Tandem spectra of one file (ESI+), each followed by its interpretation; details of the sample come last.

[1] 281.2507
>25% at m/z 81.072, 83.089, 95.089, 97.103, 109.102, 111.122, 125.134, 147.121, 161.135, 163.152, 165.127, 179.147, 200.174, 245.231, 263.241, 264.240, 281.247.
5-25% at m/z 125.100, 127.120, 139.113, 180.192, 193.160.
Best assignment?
Ion formula C18H33O2+; adduct and structure open. Much of the strong signal is not assigned to this ion. Observed at 444 s.

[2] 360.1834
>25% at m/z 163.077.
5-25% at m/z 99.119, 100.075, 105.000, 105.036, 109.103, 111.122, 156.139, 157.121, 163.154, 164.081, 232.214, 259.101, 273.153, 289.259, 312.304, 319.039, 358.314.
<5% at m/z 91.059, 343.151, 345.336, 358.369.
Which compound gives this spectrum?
Best ion formula, uncertain: C20H26NO5+. Observed at 464 s.
Peak assignments: 99.119 C7H15+ | 100.075 C5H10NO+ | 105.036 C7H5O+ | 109.103 C8H13+ | 156.139 C9H18NO+ | 163.077 C10H11O2+ | 259.101 C15H15O4+

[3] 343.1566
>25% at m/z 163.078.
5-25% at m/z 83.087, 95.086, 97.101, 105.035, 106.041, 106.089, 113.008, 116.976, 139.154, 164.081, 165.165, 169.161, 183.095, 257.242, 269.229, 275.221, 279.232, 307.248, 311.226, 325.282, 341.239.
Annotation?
[M+H]+ of C20H22O5; best candidate, uncertain: Di(propylene glycol) dibenzoate, CC(COCC(C)OC(=O)c1ccccc1)OC(=O)c1ccccc1. Observed at 460 s.
Peak assignments: 83.087 C6H11+ | 95.086 C7H11+ | 97.101 C7H13+ | 105.035 C7H5O+ | 163.078 C10H11O2+
Chance of each structure for C20H22O5 [M+H]+: Di(propylene glycol) dibenzoate, CC(COCC(C)OC(=O)c1ccccc1)OC(=O)c1ccccc1: 0.54 | 3-(3-benzoyloxypropoxy)propyl benzoate, O=C(OCCCOCCCOC(=O)c1ccccc1)c1ccccc1: 0.07 | 2-(2-benzoyloxypropoxy)propyl benzoate, CC(COC(=O)c1ccccc1)OCC(C)OC(=O)c1ccccc1: 0.07 | something else: 0.32

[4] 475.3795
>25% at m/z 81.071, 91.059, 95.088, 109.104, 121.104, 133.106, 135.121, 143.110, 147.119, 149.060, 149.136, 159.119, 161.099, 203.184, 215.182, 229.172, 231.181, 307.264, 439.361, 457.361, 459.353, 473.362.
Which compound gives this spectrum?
Best ion formula, uncertain: C30H51O4+. Observed at 458 s.
Peak assignments: 81.071 C6H9+ | 95.088 C7H11+ | 121.104 C9H13+ | 143.110 C8H15O2+ | 147.119 C11H15+ | 149.060 C9H9O2+ | 159.119 C12H15+ | 161.099 C11H13O+ | 215.182 C16H23+ | 307.264 C20H35O2+ | 439.361 C30H47O2+ | 459.353 C29H47O4+

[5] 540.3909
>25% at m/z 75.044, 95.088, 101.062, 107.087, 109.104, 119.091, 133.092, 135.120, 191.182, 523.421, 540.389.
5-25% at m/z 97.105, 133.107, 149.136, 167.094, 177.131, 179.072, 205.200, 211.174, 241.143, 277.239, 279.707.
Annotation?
By mass alone: 135.120 C10H15+, 107.087 C8H11+, 101.062 C5H9O2+, 95.088 C7H11+, 75.044 C3H7O2+. No confident formula. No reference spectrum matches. Observed at 455 s.

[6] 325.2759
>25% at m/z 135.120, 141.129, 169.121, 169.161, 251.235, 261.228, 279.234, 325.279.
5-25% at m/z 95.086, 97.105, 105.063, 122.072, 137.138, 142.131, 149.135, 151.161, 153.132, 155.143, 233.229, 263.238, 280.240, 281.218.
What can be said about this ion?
Best ion formula, uncertain: C20H37O3+. Observed at 455 s.

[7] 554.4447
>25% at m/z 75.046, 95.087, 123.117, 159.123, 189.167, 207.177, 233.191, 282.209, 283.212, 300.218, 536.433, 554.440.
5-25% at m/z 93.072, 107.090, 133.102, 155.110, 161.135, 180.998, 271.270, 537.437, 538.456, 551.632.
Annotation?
Mass differences fit H2O to 536.433. By mass alone: 155.110 C9H15O2+, 95.087 C7H11+, 93.072 C7H9+, 75.046 C3H7O2+. No confident formula. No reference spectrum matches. Observed at 466 s.

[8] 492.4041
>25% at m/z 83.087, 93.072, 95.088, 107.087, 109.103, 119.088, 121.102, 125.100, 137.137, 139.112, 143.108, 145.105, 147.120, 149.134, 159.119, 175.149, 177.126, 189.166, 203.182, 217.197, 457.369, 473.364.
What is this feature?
Best ion formula, uncertain: C30H54NO4+. This spectrum alone may not be enough to confirm it. Observed at 451 s.
Peak assignments: 83.087 C6H11+ | 93.072 C7H9+ | 95.088 C7H11+ | 107.087 C8H11+ | 109.103 C8H13+ | 121.102 C9H13+ | 139.112 C9H15O+ | 143.108 C8H15O2+ | 149.134 C11H17+ | 159.119 C12H15+ | 175.149 C13H19+ | 189.166 C14H21+ | 203.182 C15H23+ | 217.197 C16H25+ | 457.369 C30H49O3+

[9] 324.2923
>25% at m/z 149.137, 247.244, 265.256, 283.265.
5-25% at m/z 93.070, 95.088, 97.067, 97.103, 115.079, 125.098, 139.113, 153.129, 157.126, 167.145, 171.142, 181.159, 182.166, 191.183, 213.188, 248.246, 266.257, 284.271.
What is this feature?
Best ion formula, uncertain: C20H38NO2+. Observed at 467 s.
Peak assignments: 93.070 C7H9+ | 95.088 C7H11+ | 97.067 C6H9O+ | 97.103 C7H13+ | 125.098 C8H13O+ | 139.113 C9H15O+ | 153.129 C10H17O+ | 167.145 C11H19O+ | 181.159 C12H21O+ | 191.183 C14H23+ | 213.188 C13H25O2+ | 247.244 C18H31+ | 265.256 C18H33O+ | 283.265 C18H35O2+

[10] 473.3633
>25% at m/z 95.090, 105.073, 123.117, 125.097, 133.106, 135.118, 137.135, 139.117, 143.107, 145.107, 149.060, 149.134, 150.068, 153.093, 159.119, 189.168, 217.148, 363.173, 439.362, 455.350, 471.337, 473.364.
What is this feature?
Best ion formula, uncertain: C30H49O4+. Observed at 452 s.

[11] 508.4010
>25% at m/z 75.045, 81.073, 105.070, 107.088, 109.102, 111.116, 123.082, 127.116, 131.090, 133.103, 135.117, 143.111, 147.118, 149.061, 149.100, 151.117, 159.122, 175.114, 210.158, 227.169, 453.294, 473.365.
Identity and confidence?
Best ion formula, uncertain: C30H54NO5+. Observed at 460 s.
Peak assignments: 75.045 C3H7O2+ | 105.070 C8H9+ | 107.088 C8H11+ | 109.102 C8H13+ | 123.082 C8H11O+ | 133.103 C10H13+ | 135.117 C10H15+ | 147.118 C11H15+ | 149.061 C9H9O2+ | 175.114 C12H15O+ | 473.365 C30H49O4+

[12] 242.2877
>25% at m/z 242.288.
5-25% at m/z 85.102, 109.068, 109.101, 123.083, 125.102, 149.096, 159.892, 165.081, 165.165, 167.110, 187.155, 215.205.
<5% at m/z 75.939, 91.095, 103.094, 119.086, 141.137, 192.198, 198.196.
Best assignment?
Best ion formula, uncertain: C16H36N+. This scan alone may not settle the call. Observed at 469 s.

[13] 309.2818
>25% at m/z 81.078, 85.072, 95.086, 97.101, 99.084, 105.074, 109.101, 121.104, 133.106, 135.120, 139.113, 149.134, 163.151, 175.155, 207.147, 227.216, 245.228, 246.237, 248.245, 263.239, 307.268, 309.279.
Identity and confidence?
Ion C20H37O2+, likely [M+H]+ of C20H36O2; structure open. Much of the strong signal is not assigned to this ion. Observed at 446 s.

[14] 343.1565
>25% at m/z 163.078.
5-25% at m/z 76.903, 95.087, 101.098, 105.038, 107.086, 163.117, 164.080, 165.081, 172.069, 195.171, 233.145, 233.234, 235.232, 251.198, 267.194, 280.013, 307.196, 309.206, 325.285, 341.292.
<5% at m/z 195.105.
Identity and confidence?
[M+H]+ of C20H22O5, probably Di(propylene glycol) dibenzoate, CC(COCC(C)OC(=O)c1ccccc1)OC(=O)c1ccccc1. Observed at 461 s.
Peak assignments: 95.087 C7H11+ | 101.098 C6H13O+ | 107.086 C8H11+ | 163.078 C10H11O2+ | 195.105 C11H15O3+
Chance of each structure for C20H22O5 [M+H]+: Di(propylene glycol) dibenzoate, CC(COCC(C)OC(=O)c1ccccc1)OC(=O)c1ccccc1: 0.80 | 2-(2-benzoyloxypropoxy)propyl benzoate, CC(COC(=O)c1ccccc1)OCC(C)OC(=O)c1ccccc1: 0.07 | something else: 0.13

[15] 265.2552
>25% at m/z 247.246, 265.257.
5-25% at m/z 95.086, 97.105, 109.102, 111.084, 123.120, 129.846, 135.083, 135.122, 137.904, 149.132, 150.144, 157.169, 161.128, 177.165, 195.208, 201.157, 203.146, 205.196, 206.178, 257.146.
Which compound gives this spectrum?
Ion formula C18H33O+; adduct and structure open. Observed at 468 s.

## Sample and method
Source: Homo sapiens
Mass spectrometer: maXis
Preparation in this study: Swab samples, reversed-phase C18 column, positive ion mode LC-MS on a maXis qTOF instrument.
Method: C18 column, positive mode, maXis
Material: swab, ear
Dataset: Surferbiome Morocco
